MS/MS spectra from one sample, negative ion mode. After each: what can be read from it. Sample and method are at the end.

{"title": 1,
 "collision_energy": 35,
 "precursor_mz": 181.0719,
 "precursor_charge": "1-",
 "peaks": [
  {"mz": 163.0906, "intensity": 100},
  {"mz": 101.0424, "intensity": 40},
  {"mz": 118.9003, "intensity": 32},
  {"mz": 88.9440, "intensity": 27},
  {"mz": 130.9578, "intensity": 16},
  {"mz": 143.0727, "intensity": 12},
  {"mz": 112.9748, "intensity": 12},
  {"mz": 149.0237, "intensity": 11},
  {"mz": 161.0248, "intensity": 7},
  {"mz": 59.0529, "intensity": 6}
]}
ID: Ion formula probably C6H13O6-. Much of the strong signal is not assigned to this ion. Retention time: 70.2 min.

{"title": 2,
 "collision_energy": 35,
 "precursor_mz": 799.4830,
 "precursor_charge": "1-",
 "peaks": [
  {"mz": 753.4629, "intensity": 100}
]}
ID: Ion formula probably C42H71O14-. This scan alone may not settle the call. Much of the strong signal is not assigned to this ion. Retention time: 72.8 min.

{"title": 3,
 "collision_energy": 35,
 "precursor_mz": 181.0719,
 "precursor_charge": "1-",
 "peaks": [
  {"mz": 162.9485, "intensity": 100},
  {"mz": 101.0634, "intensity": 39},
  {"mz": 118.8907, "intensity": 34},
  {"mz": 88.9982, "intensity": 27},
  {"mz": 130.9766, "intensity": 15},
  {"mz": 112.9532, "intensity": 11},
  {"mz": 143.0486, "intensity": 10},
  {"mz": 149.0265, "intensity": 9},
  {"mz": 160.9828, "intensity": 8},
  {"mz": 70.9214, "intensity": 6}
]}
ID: Ion formula probably C6H13O6-. Much of the strong signal is not assigned to this ion. Retention time: 73.0 min.

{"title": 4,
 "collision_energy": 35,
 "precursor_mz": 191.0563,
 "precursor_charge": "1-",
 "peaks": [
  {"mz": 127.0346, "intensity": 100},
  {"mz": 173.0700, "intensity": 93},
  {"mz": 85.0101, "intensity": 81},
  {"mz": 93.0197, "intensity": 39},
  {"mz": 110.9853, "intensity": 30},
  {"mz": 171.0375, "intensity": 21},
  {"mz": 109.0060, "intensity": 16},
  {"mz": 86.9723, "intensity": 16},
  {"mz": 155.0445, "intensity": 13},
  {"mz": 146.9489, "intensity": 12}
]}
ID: Ion formula probably C7H11O6-. This scan alone may not settle the call. Much of the strong signal is not assigned to this ion. Retention time: 69.8 min.

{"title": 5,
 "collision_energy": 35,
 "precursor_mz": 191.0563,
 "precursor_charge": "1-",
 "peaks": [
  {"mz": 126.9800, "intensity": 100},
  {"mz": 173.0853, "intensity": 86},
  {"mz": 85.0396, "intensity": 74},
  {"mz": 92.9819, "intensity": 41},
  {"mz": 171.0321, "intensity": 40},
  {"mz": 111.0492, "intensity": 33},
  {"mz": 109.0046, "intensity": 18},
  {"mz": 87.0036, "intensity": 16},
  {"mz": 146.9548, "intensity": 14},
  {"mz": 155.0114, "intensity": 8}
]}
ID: Ion formula probably C7H11O6-. Much of the strong signal is not assigned to this ion. Retention time: 73.1 min.

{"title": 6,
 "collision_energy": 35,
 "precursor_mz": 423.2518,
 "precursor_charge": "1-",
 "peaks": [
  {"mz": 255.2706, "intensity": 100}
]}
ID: Ion formula probably C20H40O7P-. This scan alone may not settle the call. Retention time: 71.7 min.

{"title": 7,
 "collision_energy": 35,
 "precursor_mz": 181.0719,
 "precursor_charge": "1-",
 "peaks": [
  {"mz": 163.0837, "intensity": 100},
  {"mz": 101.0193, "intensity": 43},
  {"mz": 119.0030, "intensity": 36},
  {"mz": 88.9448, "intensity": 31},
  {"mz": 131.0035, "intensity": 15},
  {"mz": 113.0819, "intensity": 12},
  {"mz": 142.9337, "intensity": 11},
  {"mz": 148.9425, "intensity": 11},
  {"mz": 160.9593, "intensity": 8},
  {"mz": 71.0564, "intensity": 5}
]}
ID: Ion formula probably C6H13O6-. Much of the strong signal is not assigned to this ion. Retention time: 69.8 min.

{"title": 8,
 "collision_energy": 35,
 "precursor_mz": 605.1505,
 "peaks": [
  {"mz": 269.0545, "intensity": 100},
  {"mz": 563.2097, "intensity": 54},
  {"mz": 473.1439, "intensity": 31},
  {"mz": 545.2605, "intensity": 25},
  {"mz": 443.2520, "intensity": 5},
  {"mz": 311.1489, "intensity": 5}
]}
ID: Ion formula probably C28H29O15-. This scan alone may not settle the call. Much of the strong signal is not assigned to this ion. Retention time: 71.6 min.

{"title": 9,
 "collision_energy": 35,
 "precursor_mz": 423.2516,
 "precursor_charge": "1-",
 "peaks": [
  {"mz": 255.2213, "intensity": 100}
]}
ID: Ion formula probably C20H40O7P-. This scan alone may not settle the call. Much of the strong signal is not assigned to this ion. Retention time: 71.8 min.

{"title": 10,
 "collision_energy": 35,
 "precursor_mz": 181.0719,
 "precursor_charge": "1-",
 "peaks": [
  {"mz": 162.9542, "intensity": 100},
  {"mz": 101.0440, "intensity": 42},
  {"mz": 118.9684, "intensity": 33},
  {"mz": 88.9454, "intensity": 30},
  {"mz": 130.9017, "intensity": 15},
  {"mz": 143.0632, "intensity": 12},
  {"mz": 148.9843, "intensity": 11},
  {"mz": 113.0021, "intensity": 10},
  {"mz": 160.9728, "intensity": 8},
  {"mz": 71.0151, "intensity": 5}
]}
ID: Ion formula probably C6H13O6-. Much of the strong signal is not assigned to this ion. Retention time: 71.0 min.

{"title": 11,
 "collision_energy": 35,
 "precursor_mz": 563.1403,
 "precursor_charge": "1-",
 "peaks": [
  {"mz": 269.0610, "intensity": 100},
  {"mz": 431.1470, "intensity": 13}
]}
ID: Ion formula C26H27O14-; adduct and structure open. This scan alone may not settle the call. Estimated probability 0.93. Retention time: 69.1 min.
Ranked candidates for C26H28O14 [M-H]-: Schaftoside, O=c1cc(-c2ccc(O)cc2)oc2c(C3OCC(O)C(O)C3O)c(O)c(C3OC(CO)C(O)C(O)C3O)c(O)c12, p=0.21; Apiin, O=c1cc(-c2ccc(O)cc2)oc2cc(OC3OC(CO)C(O)C(O)C3OC3OCC(O)(CO)C3O)cc(O)c12, p=0.05; other, p=0.74

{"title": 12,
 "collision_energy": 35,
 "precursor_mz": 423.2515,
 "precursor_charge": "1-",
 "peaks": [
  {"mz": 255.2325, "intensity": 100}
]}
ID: Ion formula probably C20H40O7P-. Estimated probability 0.57. Retention time: 70.9 min.
Fragment ions: 255.2325 C16H31O2-
Ranked candidates for C20H41O7P [M-H]-: CCCCCCCCCCCCCCCC(=O)OCC(O)COP(=O)(O)OC, p=0.26; other, p=0.74

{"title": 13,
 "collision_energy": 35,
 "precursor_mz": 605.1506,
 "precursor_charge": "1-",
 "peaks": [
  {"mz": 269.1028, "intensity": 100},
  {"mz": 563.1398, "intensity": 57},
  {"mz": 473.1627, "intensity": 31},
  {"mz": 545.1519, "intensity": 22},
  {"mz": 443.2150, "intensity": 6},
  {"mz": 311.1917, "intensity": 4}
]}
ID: Ion formula probably C28H29O15-. This scan alone may not settle the call. Estimated probability 0.76. Retention time: 71.0 min.
Fragment ions: 269.1028 C13H17O6-; 563.1398 C26H27O14-
Ranked candidates for C28H30O15 [M-H]-: CC(=O)OC1C(Oc2cc(O)c3c(=O)cc(-c4ccc(O)cc4)oc3c2)OC(COC2OCC(O)(CO)C2O)C(O)C1O, p=0.07; 6''-Acetylapiin, CC(=O)OCC1OC(Oc2cc(O)c3c(=O)cc(-c4ccc(O)cc4)oc3c2)C(OC2OCC(O)(CO)C2O)C(O)C1O, p=0.06; CC(=O)OCC1OC(Oc2cc3c(c(O)c2C)C(=O)c2ccc(O)cc2C3=O)C(OC2OCC(O)C(O)C2O)C(O)C1O, p=0.03; other, p=0.84

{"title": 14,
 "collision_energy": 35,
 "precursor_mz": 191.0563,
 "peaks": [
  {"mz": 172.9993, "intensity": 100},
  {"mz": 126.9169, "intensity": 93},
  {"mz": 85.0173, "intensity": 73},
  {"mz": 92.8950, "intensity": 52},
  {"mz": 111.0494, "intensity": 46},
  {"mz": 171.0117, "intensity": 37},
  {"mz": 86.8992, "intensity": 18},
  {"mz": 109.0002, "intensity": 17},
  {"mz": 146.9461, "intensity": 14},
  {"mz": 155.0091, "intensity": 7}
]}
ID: Ion formula probably C7H11O6-. This scan alone may not settle the call. Much of the strong signal is not assigned to this ion. Retention time: 69.2 min.

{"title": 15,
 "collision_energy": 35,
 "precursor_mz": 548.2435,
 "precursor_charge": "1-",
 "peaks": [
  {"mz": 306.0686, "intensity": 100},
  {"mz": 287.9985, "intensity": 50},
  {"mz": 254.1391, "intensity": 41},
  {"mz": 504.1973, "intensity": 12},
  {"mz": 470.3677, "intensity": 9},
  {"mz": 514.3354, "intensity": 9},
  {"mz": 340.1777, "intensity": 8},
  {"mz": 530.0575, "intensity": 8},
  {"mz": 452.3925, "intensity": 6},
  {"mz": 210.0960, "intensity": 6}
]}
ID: Ranked ion formulas (unconfirmed): C27H38N3O7S- (66% of fragment height). Retention time: 70.4 min.

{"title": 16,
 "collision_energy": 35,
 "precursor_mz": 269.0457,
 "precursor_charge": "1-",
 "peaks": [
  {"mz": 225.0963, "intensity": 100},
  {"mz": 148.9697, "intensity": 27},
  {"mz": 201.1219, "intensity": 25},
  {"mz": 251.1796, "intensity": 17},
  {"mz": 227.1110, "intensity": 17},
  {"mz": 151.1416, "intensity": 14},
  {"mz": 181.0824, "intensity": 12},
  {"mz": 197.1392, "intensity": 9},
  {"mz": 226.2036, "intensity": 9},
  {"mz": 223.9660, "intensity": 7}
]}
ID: Ion formula probably C15H9O5-. Much of the strong signal is not assigned to this ion. Retention time: 73.0 min.

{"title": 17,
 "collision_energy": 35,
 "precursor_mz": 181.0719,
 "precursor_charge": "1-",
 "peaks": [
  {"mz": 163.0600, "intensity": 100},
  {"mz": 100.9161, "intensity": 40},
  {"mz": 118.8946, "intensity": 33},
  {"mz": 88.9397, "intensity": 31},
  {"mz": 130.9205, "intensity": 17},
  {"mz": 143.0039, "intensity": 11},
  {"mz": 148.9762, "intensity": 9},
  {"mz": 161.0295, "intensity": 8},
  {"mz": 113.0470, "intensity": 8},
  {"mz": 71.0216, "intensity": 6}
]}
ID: Ion formula probably C6H13O6-. Much of the strong signal is not assigned to this ion. Retention time: 69.1 min.

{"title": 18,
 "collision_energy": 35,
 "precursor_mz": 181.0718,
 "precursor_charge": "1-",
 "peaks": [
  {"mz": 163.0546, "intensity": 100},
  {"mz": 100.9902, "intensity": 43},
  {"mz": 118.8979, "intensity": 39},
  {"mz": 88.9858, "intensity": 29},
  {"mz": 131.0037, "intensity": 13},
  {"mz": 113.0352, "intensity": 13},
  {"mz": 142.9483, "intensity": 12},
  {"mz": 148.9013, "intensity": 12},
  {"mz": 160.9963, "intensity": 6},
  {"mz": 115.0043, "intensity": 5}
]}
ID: Ion formula probably C6H13O6-. Much of the strong signal is not assigned to this ion. Retention time: 72.5 min.

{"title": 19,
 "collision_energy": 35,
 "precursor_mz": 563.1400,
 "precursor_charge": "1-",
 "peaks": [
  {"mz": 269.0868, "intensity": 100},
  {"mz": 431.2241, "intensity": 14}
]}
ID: Ion C26H27O14-, likely [M-H]- of C26H28O14; structure open. This scan alone may not settle the call. Estimated probability 0.73. Retention time: 71.1 min.
Fragment ions: 269.0868 C9H17O9-
Ranked candidates for C26H28O14 [M-H]-: Apiin, O=c1cc(-c2ccc(O)cc2)oc2cc(OC3OC(CO)C(O)C(O)C3OC3OCC(O)(CO)C3O)cc(O)c12, p=0.21; O=c1cc(-c2ccc(O)cc2)oc2cc(OC3OC(CO)C(OC4OCC(O)(CO)C4O)C(O)C3O)cc(O)c12, p=0.03; other, p=0.76

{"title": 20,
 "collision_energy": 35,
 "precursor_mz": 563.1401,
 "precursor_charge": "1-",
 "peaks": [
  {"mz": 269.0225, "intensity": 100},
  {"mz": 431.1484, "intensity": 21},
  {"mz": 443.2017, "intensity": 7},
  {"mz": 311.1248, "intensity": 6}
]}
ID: Ion formula probably C26H27O14-. This scan alone may not settle the call. Retention time: 72.6 min.

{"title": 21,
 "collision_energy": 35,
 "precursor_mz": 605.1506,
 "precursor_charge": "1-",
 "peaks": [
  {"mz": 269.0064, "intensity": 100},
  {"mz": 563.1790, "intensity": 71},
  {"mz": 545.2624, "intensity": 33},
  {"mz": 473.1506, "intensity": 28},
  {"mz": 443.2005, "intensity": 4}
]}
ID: Ion formula probably C28H29O15-. This scan alone may not settle the call. Much of the strong signal is not assigned to this ion. Retention time: 72.7 min.

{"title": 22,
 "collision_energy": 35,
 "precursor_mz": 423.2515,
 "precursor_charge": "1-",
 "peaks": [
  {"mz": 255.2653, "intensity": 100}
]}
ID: Ion formula probably C20H40O7P-. This scan alone may not settle the call. Much of the strong signal is not assigned to this ion. Retention time: 70.3 min.

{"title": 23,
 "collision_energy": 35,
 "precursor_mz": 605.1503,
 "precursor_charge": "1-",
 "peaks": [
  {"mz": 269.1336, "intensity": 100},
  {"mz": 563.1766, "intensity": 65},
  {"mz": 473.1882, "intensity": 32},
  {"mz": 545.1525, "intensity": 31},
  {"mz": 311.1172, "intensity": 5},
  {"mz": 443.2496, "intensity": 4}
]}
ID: Ion formula probably C28H29O15-. This scan alone may not settle the call. Retention time: 72.4 min.

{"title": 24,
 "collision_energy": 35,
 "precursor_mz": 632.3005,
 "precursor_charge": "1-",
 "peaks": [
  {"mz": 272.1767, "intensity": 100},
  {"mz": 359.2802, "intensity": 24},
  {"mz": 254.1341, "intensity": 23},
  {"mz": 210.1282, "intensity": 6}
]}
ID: Ranked ion formulas (unconfirmed): C32H46N3O8S- (84% of fragment height). Retention time: 70.1 min.

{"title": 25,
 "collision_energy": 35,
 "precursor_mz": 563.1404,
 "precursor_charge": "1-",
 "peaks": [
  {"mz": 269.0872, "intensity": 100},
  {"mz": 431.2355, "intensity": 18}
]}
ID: Ion formula probably C26H27O14-. This scan alone may not settle the call. Estimated probability 0.72. Retention time: 69.7 min.
Fragment ions: 269.0872 C9H17O9-
Ranked candidates for C25H26O12 [M+HCOO]-: 6'-Malonyl-3-Glu Medicarpin (NMR), COc1ccc2c(c1)OC1c3ccc(OC4OC(COC(=O)CC(=O)O)C(O)C(O)C4O)cc3OCC21, p=0.17; other, p=0.83

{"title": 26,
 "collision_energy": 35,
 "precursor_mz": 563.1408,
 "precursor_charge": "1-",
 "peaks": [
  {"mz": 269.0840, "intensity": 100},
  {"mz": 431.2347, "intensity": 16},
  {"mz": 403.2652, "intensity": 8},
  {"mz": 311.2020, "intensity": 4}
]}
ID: Ion formula probably C26H27O14-. This scan alone may not settle the call. Retention time: 73.1 min.

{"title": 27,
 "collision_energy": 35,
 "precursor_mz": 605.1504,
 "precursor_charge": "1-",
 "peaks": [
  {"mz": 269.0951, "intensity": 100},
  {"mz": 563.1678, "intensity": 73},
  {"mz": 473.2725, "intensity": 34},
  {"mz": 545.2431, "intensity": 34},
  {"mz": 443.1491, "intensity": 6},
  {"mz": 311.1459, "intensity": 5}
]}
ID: Ion formula probably C28H29O15-. This scan alone may not settle the call. Much of the strong signal is not assigned to this ion. Retention time: 69.5 min.

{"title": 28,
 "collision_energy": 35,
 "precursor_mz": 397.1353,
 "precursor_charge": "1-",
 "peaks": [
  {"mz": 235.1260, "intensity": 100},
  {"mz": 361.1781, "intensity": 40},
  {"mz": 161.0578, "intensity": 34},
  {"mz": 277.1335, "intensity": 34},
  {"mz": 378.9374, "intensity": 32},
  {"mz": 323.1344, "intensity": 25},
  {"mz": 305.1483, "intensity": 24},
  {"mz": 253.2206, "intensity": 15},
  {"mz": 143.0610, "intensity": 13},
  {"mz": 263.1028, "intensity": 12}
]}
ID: Ion formula probably C15H25O12-. This scan alone may not settle the call. Much of the strong signal is not assigned to this ion. Retention time: 72.2 min.

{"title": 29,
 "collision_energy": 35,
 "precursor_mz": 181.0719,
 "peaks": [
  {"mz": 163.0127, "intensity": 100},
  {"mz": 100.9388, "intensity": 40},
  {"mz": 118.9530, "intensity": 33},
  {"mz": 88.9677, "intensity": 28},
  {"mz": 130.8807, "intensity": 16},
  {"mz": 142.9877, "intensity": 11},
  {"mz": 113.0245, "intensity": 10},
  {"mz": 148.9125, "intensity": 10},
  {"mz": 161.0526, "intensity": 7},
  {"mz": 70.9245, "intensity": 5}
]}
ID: Ion formula probably C6H13O6-. Much of the strong signal is not assigned to this ion. Retention time: 71.6 min.

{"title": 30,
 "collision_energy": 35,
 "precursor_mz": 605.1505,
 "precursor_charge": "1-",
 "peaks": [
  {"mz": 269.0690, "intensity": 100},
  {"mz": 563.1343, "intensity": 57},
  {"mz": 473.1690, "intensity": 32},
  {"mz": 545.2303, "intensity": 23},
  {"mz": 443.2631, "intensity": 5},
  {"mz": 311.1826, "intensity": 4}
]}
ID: Ion formula probably C28H29O15-. This scan alone may not settle the call. Much of the strong signal is not assigned to this ion. Retention time: 68.9 min.

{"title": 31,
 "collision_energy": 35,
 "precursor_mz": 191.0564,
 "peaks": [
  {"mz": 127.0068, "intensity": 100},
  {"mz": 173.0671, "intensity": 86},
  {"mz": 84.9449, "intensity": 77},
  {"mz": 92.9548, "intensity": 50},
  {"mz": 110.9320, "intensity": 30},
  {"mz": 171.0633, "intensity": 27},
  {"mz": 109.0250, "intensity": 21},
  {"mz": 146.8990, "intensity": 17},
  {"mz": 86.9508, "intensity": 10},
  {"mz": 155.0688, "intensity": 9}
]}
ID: Ion formula probably C7H11O6-. This scan alone may not settle the call. Much of the strong signal is not assigned to this ion. Retention time: 71.2 min.

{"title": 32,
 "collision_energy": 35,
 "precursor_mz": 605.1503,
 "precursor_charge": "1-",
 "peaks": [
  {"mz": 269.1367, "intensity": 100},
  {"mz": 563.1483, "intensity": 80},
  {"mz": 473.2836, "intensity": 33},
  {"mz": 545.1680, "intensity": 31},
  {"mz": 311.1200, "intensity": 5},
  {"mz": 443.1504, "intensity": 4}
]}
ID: Ion formula probably C28H29O15-. This scan alone may not settle the call. Much of the strong signal is not assigned to this ion. Retention time: 70.0 min.

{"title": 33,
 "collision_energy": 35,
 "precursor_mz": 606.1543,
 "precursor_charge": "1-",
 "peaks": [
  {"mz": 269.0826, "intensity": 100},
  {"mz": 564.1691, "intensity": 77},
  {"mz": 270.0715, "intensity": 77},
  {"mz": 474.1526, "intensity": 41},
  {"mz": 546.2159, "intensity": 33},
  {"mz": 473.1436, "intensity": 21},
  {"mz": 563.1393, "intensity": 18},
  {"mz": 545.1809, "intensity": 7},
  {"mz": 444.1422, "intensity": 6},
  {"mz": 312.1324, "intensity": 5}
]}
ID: Ion formula probably C28H29O15-. The selected precursor is its M+1 isotope peak. Retention time: 70.4 min.

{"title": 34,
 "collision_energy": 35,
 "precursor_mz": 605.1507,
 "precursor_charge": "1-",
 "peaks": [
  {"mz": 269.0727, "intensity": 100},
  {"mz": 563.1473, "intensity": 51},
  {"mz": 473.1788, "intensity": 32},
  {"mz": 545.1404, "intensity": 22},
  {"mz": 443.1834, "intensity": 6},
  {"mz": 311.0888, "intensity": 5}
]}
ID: Ion formula probably C28H29O15-. This scan alone may not settle the call. Much of the strong signal is not assigned to this ion. Retention time: 70.4 min.

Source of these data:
Listed for the study as a whole: Petroselinum crispum, blank sample
Acquired on: LTQ-FT (Thermo Fisher Scientific)
This injection: organism: Petroselinum crispum; cultivar: Paramount; treatment: greenhouse grown; tissue: shoot
Dataset: LC-MS analysis of parsley
Accession: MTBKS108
